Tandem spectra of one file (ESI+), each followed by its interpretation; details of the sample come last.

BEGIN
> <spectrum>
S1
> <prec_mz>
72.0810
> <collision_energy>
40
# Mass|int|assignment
72.0810|100|C4H10N+ precursor
55.0546|21|C4H7+ (loss of NH3)
57.0576|6|
61.5329|2|
51.9828|2|
60.1391|2|
END
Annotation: Composition C4H10N+; not identified further. Confidence 1.00. Observed at 1353 s.

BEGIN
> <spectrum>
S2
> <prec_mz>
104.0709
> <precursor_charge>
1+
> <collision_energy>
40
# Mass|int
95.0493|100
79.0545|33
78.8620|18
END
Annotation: Tentative composition C4H10NO2+. Much of the strong signal is not assigned to this ion. Observed at 1356 s.

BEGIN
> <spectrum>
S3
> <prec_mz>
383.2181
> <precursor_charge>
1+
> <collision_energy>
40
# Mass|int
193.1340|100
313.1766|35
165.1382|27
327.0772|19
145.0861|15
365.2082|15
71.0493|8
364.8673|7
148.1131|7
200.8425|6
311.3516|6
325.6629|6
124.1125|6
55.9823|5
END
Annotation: Precursor loses H2O to 365.2082. Candidate ion formulas, none certain: C19H31N2O6+, score 0.89. If right, neutral C19H30N2O6, [M+H]+. Under C19H31N2O6+: fragments: 365.2082 C19H29N2O5+, 313.1766 C15H25N2O5+, 193.1340 C11H17N2O+, 165.1382 C10H17N2+, 148.1131 C10H14N+, 145.0861 C7H13O3+, 124.1125 C8H14N+, 71.0493 C4H7O+. Observed at 1357 s.

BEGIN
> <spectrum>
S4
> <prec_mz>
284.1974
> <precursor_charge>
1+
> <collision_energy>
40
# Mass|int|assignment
57.0703|100|C4H9+
107.0858|88|C8H11+
89.0600|77|
278.9483|73|
229.1571|69|C14H19N3+•
239.1387|65|
133.0875|51|
276.7690|47|
125.9059|44|
END
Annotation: Tentative composition C14H26N3O3+. This spectrum alone may not be enough to confirm it. Confidence 0.76. Observed at 1355 s.

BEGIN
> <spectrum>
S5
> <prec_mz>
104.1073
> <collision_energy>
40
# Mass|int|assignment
104.1073|100|C5H14NO+ precursor
60.0812|17|C3H10N+ (loss of C2H4O)
86.0600|4|
66.3484|3|
60.4947|2|
END
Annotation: Likely Choline, C[N+](C)(C)CCO or a close isomer (C5H14NO, [M]+). Likely class: Organonitrogen compounds. Confidence 0.84. The spectrum may be mixed. Observed at 1358 s.
Candidates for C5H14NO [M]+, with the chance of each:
- Choline, C[N+](C)(C)CCO: 45%
- other: 55%

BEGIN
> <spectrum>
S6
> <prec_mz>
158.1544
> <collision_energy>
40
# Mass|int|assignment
158.1543|100|C9H20NO+ precursor
102.0916|20|C5H12NO+ (loss of C4H8)
112.0760|19|
58.0655|10|C3H8N+
116.9621|8|
57.0701|8|C4H9+
75.9355|5|
134.9730|5|
95.0858|5|C7H11+ (loss of C2H9NO)
84.0811|4|C5H10N+ (loss of C4H10O)
85.0650|3|C5H9O+ (loss of C4H11N)
69.0338|3|C4H5O+ (loss of C5H15N)
140.0709|3|
67.0544|2|C5H7+ (loss of C4H13NO)
123.1170|2|C9H15+ (loss of H2O + NH3)
100.0390|2|
117.9603|2|
72.0808|1|C4H10N+ (loss of C5H10O)
114.1277|1|C7H16N+ (loss of C2H4O)
95.0492|1|
70.0653|1|C4H8N+ (loss of C5H12O)
93.9462|1|
84.0450|1|
98.0603|1|
137.8949|1|
END
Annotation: Tentative composition C9H20NO+. Confidence 0.59. Observed at 1352 s.

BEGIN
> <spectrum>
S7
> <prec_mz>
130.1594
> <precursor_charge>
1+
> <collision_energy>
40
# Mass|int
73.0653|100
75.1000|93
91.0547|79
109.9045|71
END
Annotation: Composition C8H20N+; not identified further. Much of the strong signal is not assigned to this ion. Observed at 1358 s.

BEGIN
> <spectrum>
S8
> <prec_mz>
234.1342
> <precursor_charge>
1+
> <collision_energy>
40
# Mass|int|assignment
217.1077|100|C10H17O5+ (loss of NH3)
144.9934|87|
173.0816|37|C8H13O4+ (loss of C2H7NO)
155.0707|35|C8H11O3+ (loss of C2H9NO2)
111.0444|28|C6H7O2+
112.0737|17|
83.0491|10|C5H7O+
178.1233|7|
101.0596|7|C5H9O2+
199.0972|6|C10H15O4+ (loss of H2O + NH3)
129.0553|6|C6H9O3+
217.0846|5|
57.0701|4|C4H9+
89.0598|4|C4H9O2+
218.1539|4|
55.0547|3|
184.1654|3|
END
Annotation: Likely Lactone G (AA-DEG), O=C1CCCCC(=O)OCCOCCO1 or a close isomer (C10H16O5, [M+NH4]+). Confidence 0.76. Observed at 1355 s.
Candidates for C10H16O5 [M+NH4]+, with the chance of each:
- Lactone G (AA-DEG), O=C1CCCCC(=O)OCCOCCO1: 39%
- 9,10-dimethyl-1,4,7-trioxacycloundecane-8,11-dione, CC1C(=O)OCCOCCOC(=O)C1C: 3%
- other: 58%

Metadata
Acquired on: Thermo Q Exactive HF-X Orbitrap
Preparation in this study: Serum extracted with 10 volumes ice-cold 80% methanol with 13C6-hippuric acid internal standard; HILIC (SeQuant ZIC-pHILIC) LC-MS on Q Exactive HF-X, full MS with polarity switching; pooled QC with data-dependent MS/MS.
Method: positive ion data-dependent MS/MS
Run type: pooled QC
Sample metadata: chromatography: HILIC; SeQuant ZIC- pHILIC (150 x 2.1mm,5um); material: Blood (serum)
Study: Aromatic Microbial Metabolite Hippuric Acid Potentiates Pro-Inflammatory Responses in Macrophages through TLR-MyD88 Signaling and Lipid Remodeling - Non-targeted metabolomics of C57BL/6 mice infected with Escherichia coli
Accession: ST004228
